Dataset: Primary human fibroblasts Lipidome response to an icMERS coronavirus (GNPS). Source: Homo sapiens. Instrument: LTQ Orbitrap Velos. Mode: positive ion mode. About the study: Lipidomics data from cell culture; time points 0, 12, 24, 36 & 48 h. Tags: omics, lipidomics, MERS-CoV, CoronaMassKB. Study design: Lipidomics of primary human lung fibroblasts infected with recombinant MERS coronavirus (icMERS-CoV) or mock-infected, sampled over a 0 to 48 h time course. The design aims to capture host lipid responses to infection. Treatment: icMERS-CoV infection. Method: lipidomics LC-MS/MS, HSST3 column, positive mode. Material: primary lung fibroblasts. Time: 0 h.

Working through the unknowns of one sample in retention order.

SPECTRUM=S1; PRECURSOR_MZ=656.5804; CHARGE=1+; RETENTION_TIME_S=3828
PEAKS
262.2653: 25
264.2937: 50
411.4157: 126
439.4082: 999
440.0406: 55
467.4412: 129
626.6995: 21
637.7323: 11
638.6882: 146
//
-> Ion formula C39H78NO6+; adduct and structure open. A better scan would help confirm this. Much of the strong signal is not assigned to this ion.

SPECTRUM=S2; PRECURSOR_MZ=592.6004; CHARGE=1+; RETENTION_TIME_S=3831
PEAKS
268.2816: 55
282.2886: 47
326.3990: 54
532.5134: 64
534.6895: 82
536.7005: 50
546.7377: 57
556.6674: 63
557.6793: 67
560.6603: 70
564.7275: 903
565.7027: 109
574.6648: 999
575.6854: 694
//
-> Ion formula C39H78NO2+; adduct and structure open. A better scan would help confirm this.

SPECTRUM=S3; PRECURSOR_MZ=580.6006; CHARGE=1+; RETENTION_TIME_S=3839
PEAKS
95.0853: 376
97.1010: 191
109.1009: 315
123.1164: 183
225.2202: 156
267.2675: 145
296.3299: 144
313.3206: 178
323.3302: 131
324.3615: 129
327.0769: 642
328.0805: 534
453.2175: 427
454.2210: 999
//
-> Best ion formula, uncertain: C38H78NO2+. A better scan would help confirm this.

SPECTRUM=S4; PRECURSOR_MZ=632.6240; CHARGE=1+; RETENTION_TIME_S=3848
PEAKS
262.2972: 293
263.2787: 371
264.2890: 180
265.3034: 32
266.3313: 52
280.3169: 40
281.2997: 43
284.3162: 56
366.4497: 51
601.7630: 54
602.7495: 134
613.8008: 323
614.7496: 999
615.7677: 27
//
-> Best ion formula, uncertain: C42H80NO2+. What was isolated is the M+2 isotope of that ion.

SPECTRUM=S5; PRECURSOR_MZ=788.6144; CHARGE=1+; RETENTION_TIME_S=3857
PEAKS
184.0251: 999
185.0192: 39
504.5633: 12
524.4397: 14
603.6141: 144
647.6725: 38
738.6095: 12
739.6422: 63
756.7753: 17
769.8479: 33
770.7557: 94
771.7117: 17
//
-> Best ion formula, uncertain: C44H87NO8P+. A better scan would help confirm this.

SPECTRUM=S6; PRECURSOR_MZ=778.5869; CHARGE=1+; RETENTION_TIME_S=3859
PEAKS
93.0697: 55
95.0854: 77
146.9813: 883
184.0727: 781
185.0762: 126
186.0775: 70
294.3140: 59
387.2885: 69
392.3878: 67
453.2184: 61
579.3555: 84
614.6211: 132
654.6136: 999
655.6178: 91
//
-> Low-mass fragments fit 95.0854 C7H11+, 93.0697 C7H9+.

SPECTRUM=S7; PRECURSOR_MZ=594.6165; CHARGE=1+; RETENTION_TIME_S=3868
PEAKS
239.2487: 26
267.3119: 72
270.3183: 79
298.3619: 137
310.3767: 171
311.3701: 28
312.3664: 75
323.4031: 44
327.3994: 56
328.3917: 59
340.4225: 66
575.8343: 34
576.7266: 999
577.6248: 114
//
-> Ion formula C39H80NO2+; adduct and structure open. A better scan would help confirm this. Much of the strong signal is not assigned to this ion.

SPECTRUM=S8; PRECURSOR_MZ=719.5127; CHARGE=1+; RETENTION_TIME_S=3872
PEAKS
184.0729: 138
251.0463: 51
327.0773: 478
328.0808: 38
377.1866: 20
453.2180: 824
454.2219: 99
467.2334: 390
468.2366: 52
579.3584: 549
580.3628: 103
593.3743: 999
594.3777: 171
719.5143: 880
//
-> Ion C46H72O4P+, likely [M+H]+ of C46H71O4P; structure open. Confidence 0.72.
Assigned peaks: 251.0463 C12H12O4P+; 327.0773 C18H16O4P+; 453.2180 C27H34O4P+; 467.2334 C28H36O4P+; 579.3584 C36H52O4P+; 593.3743 C37H54O4P+; 719.5143 precursor

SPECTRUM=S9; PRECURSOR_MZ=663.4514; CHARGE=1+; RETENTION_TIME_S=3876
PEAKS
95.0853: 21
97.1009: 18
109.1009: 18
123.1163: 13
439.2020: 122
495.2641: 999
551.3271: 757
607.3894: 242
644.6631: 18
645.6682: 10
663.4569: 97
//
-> Likely Tris(2,4-di-tert-butylphenyl)phosphate, CC(C)(C)c1ccc(OP(=O)(Oc2ccc(C(C)(C)C)cc2C(C)(C)C)Oc2ccc(C(C)(C)C)cc2C(C)(C)C)c(C(C)(C)C)c1 or a close isomer (C42H63O4P, [M+H]+). Class: Organic phosphoric acids and derivatives. Confidence 0.75.
Ranked candidates for C42H63O4P [M+H]+: Tris(2,4-di-tert-butylphenyl)phosphate, CC(C)(C)c1ccc(OP(=O)(Oc2ccc(C(C)(C)C)cc2C(C)(C)C)Oc2ccc(C(C)(C)C)cc2C(C)(C)C)c(C(C)(C)C)c1: 0.40; tris(3,5-ditert-butylphenyl) phosphate, CC(C)(C)c1cc(OP(=O)(Oc2cc(C(C)(C)C)cc(C(C)(C)C)c2)Oc2cc(C(C)(C)C)cc(C(C)(C)C)c2)cc(C(C)(C)C)c1: 0.04; not listed: 0.56
Assigned peaks: 439.2020 C26H32O4P+; 495.2641 C30H40O4P+; 551.3271 C34H48O4P+; 607.3894 C38H56O4P+ loss of C4H8; 663.4569 precursor

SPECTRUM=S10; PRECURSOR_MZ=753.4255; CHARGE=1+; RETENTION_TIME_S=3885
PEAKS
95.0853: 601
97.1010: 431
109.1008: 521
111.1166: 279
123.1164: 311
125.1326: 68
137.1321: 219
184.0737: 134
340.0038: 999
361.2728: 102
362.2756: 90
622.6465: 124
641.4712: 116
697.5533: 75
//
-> Low-mass fragments fit 137.1321 C10H17+, 125.1326 C9H17+, 123.1164 C9H15+, 111.1166 C8H15+, 109.1008 C8H13+, 97.1010 C7H13+, 95.0853 C7H11+.

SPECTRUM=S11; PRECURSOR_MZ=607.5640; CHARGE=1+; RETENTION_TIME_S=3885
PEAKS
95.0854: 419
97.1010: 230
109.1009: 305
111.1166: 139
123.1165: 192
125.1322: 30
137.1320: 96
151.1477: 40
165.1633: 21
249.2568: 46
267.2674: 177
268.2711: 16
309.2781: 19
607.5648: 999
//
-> Ion formula C39H75O4+; adduct and structure open. Confidence 1.00.
Assigned peaks: 95.0854 C7H11+; 97.1010 C7H13+; 109.1009 C8H13+; 111.1166 C8H15+; 123.1165 C9H15+; 125.1322 C9H17+; 137.1320 C10H17+; 151.1477 C11H19+; 165.1633 C12H21+; 249.2568 C18H33+; 267.2674 C18H35O+; 309.2781 C20H37O2+; 607.5648 precursor

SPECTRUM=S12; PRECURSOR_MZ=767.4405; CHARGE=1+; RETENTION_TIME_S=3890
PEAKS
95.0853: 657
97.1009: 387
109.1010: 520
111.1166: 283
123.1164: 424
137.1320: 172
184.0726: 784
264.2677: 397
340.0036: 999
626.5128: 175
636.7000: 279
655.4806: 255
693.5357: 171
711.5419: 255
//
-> Low-mass fragments fit 137.1320 C10H17+, 123.1164 C9H15+, 111.1166 C8H15+, 109.1010 C8H13+, 97.1009 C7H13+, 95.0853 C7H11+.

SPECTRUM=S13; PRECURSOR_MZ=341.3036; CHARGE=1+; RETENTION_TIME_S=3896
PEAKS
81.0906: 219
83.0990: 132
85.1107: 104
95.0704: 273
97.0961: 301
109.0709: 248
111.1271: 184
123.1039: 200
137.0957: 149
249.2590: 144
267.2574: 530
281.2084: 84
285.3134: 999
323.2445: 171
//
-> Best ion formula, uncertain: C21H41O3+.

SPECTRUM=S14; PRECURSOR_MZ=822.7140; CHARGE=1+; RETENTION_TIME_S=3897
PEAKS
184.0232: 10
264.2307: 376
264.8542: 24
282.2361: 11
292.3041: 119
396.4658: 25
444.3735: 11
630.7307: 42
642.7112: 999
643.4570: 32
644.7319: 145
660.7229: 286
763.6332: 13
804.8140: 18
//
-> Best ion formula, uncertain: C50H96NO7+.

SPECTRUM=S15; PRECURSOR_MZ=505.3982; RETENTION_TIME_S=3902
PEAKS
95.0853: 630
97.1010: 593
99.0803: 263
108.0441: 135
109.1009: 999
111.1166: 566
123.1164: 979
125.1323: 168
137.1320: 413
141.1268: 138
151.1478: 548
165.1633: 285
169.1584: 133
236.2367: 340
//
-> Formula candidates: C30H53N2O4+, score 0.80. The first would be C30H52N2O4 as [M+H]+. If C30H53N2O4+: fragment formulas: 236.2367 C16H30N+, 169.1584 C11H21O+, 165.1633 C12H21+, 151.1478 C11H19+, 141.1268 C9H17O+, 137.1320 C10H17+, 125.1323 C9H17+, 123.1164 C9H15+, 111.1166 C8H15+, 109.1009 C8H13+, 108.0441 C6H6NO+, 99.0803 C6H11O+, 97.1010 C7H13+, 95.0853 C7H11+.
